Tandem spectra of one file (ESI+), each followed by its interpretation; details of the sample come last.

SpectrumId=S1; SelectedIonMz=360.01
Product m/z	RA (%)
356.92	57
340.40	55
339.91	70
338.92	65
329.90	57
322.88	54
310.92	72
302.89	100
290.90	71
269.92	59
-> Reads as inorganic or metal-containing ion. Retention time: 13.8 min.

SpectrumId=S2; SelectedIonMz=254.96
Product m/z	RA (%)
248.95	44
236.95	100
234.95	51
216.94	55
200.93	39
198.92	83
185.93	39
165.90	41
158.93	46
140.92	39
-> Reads as inorganic or metal-containing ion. Retention time: 13.8 min.

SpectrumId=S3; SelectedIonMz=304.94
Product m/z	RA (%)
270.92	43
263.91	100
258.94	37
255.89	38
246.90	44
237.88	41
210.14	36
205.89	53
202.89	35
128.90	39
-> Reads as inorganic or metal-containing ion. Retention time: 13.9 min.

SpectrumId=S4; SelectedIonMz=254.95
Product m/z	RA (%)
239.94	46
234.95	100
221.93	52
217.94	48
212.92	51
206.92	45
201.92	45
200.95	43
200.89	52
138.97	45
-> Reads as inorganic or metal-containing ion. Retention time: 13.9 min.

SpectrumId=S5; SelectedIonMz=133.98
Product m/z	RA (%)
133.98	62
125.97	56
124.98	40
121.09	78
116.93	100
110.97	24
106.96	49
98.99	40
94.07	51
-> Reads as inorganic or metal-containing ion. A better scan would help confirm this. Retention time: 13.9 min.

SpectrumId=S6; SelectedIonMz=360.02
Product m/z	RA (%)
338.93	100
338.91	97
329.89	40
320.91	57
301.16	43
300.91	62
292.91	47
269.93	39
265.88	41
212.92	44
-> Reads as inorganic or metal-containing ion. Retention time: 13.9 min.

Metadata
Source: Homo sapiens
Instrument: maXis
This injection: clinical group: cystic fibrosis; method: Bruker maXis qTOF, positive mode, LC-MS/MS; extract: ethyl acetate then methanol; material: sputum
Dataset: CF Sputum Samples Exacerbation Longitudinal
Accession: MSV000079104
